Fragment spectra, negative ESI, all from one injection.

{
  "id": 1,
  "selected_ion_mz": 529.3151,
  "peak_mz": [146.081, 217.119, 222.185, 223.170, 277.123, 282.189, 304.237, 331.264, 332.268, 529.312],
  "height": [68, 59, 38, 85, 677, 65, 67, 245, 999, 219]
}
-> Best ion formula, uncertain: C27H47NO7P-. The selected precursor is its M+1 isotope peak. The spectrum may be mixed. RT 121 s. Energy setting: 25.

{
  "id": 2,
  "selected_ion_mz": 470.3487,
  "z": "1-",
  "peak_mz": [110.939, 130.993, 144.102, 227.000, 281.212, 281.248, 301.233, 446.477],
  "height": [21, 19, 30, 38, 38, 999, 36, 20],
  "assignment": ["", "", "", "", "", "C18H33O2-", "", ""]
}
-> Best ion formula, uncertain: C26H48NO6-. Estimated probability 0.72. RT 123 s. Energy setting: 25.

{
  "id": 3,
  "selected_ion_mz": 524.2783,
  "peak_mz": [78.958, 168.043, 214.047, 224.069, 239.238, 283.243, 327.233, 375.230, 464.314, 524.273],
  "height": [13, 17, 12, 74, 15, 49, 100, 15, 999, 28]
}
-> Best ion formula, uncertain: C27H43NO7P-. Much of the strong signal is not assigned to this ion. The spectrum may be mixed. RT 132 s. Energy setting: 25.

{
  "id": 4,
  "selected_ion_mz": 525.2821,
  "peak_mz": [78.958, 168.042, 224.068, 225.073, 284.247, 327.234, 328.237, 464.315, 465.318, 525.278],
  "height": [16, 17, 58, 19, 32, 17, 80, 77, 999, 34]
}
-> The ion is C27H43NO7P-. The selected precursor is its M+1 isotope peak. The spectrum may be mixed. RT 132 s. Energy setting: 25.

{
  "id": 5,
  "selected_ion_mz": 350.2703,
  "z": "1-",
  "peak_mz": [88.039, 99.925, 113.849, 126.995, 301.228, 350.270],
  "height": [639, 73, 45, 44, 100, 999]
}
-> Best ion formula, uncertain: C21H36NO3-. RT 138 s. Energy setting: 25.

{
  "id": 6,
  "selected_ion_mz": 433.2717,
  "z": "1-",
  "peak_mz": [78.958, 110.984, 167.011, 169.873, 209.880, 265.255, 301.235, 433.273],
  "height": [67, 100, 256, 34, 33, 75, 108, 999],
  "assignment": ["", "CH4O4P-", "C4H8O5P-", "", "", "", "", "C22H42O6P- precursor"]
}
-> Best ion formula, uncertain: C22H42O6P-. Estimated probability 0.85. RT 139 s. Energy setting: 25.

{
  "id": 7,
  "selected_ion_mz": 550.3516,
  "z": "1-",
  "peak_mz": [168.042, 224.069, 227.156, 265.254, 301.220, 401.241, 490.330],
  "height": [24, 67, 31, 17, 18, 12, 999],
  "assignment": ["", "C7H15NO5P-", "", "", "", "", "C25H49NO6P- loss of C2H4O2"]
}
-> Likely the lipid LPC O-18:2 (C26H52NO6P, [M+HCOO]-). Estimated probability 0.73. RT 144 s. Energy setting: 25.

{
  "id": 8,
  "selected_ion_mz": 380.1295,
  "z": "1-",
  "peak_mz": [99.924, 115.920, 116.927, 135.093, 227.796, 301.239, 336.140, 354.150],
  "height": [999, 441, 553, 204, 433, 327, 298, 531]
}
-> Best ion formula, uncertain: C25H18NO3-. Much of the strong signal is not assigned to this ion. RT 145 s. Energy setting: 25.

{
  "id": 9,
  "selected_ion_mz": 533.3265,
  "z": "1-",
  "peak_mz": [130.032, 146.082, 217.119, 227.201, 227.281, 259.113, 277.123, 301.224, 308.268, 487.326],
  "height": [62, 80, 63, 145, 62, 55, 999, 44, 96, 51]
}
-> Candidate ion formulas, none certain: C26H49N2O7S-, score 0.19. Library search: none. RT 146 s. Energy setting: 25.

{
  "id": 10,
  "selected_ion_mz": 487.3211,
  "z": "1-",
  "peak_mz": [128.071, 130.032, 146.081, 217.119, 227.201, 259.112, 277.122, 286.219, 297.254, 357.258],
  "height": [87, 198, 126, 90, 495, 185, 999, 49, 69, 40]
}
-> Candidate ion formulas, none certain: C25H47N2O5S-, score 0.61. If right, neutral C25H48N2O5S, [M-H]-. Assuming C25H47N2O5S-: peaks explained: 357.258 C19H37N2O2S-, 297.254 C17H33N2O2-, 277.122 C11H21N2O4S-, 227.201 C14H27O2-, 217.119 C9H17N2O4-, 146.081 C6H12NO3-, 130.032 C5H8NOS-, 128.071 C6H10NO2-. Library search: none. RT 146 s. Energy setting: 25.

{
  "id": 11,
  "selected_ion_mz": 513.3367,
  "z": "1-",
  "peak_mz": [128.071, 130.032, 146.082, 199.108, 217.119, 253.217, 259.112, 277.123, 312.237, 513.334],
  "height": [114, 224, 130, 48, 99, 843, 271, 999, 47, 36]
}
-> Candidate ion formulas, none certain: C27H49N2O5S-, score 0.71. If right, neutral C27H50N2O5S, [M-H]-. Assuming C27H49N2O5S-: assigned ions: 312.237 C18H34NOS-, 253.217 C16H29O2-, 217.119 C9H17N2O4-, 199.108 C9H15N2O3-, 146.082 C6H12NO3-, 130.032 C5H8NOS-, 128.071 C6H10NO2-. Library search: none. RT 160 s. Energy setting: 25.

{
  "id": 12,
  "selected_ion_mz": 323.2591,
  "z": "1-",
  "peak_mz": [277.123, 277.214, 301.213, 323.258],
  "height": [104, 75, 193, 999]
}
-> Best ion formula, uncertain: C20H35O3-. This scan alone may not settle the call. RT 163 s. Energy setting: 25.

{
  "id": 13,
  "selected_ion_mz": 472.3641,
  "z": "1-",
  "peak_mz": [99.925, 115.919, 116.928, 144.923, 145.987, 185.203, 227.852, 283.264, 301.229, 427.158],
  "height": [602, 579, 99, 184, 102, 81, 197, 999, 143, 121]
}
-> Best ion formula, uncertain: C26H50NO6-. This scan alone may not settle the call. Much of the strong signal is not assigned to this ion. RT 164 s. Energy setting: 25.

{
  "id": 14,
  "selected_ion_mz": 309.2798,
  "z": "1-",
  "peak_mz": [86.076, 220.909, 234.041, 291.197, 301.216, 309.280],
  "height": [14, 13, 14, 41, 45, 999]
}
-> Best ion formula, uncertain: C20H37O2-. RT 166 s. Energy setting: 25.

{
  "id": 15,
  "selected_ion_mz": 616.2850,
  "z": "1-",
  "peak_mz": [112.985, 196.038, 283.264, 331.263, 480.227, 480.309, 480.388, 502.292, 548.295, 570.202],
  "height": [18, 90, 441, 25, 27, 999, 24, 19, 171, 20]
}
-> No confident formula. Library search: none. RT 173 s. Energy setting: 25.

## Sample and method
Organism: Mus musculus
MS platform: Thermo Q Exactive Plus Orbitrap
Preparation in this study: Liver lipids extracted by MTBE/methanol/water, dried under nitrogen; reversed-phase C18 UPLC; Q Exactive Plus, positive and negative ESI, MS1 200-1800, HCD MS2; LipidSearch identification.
Sample metadata: time: 3 h NAC; material: liver; treatment: 24 h fasting then N-acetylcysteine; genotype: wild type; method: negative mode, reversed phase C18
Project: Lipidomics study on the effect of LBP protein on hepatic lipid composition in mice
